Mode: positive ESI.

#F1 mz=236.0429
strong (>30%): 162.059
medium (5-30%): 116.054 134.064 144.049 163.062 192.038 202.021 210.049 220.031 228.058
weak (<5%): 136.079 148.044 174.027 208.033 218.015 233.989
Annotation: Formula candidates: C8H14NO3S2+ (score 0.14, explains 52%). tR 2.6 min.

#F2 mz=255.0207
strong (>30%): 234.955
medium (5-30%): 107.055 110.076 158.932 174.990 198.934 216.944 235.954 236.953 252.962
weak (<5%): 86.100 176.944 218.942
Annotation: Reads as inorganic or metal-containing ion. tR 2.5 min.

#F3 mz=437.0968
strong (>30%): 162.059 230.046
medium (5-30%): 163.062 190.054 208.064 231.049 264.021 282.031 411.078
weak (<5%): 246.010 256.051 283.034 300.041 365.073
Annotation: Best ion formula, uncertain: C20H18N2NaO8+. tR 2.7 min.

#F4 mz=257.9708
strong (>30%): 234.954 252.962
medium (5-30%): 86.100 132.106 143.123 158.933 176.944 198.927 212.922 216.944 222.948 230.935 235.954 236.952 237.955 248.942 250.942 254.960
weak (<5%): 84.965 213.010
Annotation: Reads as inorganic or metal-containing ion. tR 2.0 min.

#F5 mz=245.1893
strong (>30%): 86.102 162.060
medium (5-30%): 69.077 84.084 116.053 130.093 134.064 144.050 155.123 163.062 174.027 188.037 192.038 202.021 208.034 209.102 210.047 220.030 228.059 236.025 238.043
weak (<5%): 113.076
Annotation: Best ion formula, uncertain: C12H25N2O3+. This scan alone may not settle the call. Some main peaks are unassigned, so the spectrum may be mixed. tR 2.7 min.

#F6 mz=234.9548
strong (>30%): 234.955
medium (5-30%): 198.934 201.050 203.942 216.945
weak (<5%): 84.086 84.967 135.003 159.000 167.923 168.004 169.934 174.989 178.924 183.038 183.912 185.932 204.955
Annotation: Reads as inorganic or metal-containing ion. This scan alone may not settle the call. tR 2.4 min.

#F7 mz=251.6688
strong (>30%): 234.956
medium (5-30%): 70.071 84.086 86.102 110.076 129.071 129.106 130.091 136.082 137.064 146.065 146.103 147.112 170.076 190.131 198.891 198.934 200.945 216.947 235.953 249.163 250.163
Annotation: No annotation. tR 2.8 min.

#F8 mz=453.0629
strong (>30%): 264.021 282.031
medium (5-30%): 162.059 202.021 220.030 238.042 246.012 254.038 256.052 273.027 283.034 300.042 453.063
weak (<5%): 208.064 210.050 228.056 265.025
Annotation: Formula candidates: C18H17N2O10S+ (score 0.24, explains 100%). tR 2.7 min.

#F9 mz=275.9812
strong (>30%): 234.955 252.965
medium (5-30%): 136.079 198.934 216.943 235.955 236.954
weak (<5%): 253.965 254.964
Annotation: Reads as inorganic or metal-containing ion. tR 1.9 min.

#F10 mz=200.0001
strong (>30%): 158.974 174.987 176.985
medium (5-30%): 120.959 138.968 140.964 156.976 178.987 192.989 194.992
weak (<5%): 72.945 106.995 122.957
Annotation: Reads as inorganic or metal-containing ion. tR 2.1 min.

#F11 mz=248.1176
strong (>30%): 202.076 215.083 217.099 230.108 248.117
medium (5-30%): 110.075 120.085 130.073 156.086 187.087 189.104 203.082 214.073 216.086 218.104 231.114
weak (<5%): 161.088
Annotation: Losses from the precursor: H2O to 230.108, C2H6O to 202.076. tR 2.5 min.

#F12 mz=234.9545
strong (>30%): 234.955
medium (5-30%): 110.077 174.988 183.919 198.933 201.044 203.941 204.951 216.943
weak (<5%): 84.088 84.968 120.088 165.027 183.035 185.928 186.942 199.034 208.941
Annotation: Reads as inorganic or metal-containing ion. This scan alone may not settle the call. tR 2.5 min.

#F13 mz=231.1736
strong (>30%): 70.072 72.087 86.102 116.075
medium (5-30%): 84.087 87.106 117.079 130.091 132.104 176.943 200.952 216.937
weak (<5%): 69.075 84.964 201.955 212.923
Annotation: Best ion formula, uncertain: C11H23N2O3+. This scan alone may not settle the call. Some main peaks are unassigned, so the spectrum may be mixed. tR 2.3 min.

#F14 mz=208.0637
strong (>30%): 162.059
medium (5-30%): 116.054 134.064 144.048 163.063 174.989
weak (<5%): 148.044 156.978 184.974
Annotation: C7H14NO4S+; most likely C7H13NO4S as [M+H]+. No structure assigned. tR 2.6 min.
Annotated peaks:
  162.059: C6H12NO2S+
  148.044: C5H10NO2S+
  144.048: C6H10NOS+
  134.064: C5H12NOS+
  116.054: C5H10NS+

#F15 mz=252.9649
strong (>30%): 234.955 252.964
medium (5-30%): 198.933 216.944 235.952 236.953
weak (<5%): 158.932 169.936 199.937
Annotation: Reads as inorganic or metal-containing ion. tR 2.0 min.

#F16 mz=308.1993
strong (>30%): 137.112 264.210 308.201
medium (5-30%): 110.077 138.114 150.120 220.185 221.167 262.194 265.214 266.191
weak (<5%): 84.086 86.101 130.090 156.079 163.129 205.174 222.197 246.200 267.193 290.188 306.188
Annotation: Best ion formula, uncertain: C16H26N3O3+. This scan alone may not settle the call. tR 2.4 min.

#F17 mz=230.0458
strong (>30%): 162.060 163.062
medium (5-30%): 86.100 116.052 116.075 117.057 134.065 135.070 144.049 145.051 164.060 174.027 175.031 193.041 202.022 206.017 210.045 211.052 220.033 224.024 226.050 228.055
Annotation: C7H13NNaO4S+; most likely C7H13NO4S as [M+Na]+. No structure assigned. Likely class: Carboxylic acids and derivatives. Another ion of the same compound would help confirm this. tR 2.6 min.
Annotated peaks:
  162.060: C6H12NO2S+
  145.051: C6H9O4+
  144.049: C6H10NOS+
  134.065: C5H12NOS+
  116.052: C5H10NS+

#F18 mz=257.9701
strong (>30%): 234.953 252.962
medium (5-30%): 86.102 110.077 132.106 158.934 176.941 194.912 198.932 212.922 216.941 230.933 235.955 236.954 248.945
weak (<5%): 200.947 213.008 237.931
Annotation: Reads as inorganic or metal-containing ion. tR 1.9 min.

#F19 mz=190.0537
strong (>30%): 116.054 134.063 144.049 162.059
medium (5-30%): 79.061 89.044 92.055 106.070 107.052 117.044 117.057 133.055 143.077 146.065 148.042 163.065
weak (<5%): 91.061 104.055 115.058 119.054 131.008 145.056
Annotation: Reads as metal adduct ion. tR 2.7 min.

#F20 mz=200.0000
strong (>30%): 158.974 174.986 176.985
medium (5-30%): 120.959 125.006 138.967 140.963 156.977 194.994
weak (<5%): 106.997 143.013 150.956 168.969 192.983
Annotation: Reads as inorganic or metal-containing ion. tR 2.2 min.

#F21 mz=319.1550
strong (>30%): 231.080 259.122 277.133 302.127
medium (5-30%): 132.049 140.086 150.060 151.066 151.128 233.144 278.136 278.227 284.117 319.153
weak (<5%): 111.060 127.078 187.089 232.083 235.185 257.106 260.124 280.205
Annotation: Best ion formula, uncertain: C14H19N6O3+. This scan alone may not settle the call. tR 2.8 min.
Annotated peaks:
  319.153: precursor
  302.127: C14H16N5O3+
  284.117: C14H14N5O2+
  277.133: C13H17N4O3+
  259.122: C13H15N4O2+
  257.106: C13H13N4O2+
  231.080: C12H11N2O3+
  187.089: C11H11N2O+

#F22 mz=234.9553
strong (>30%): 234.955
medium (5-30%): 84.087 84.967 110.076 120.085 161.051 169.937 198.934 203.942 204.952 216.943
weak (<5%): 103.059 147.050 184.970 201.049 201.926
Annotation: Reads as inorganic or metal-containing ion. tR 2.5 min.

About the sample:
Mass spectrometer: impact
Study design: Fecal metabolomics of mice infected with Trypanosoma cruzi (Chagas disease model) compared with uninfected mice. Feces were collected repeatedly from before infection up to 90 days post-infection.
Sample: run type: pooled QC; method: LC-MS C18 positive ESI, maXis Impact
Keywords: Chagas, fecal, Trypanosoma cruzi
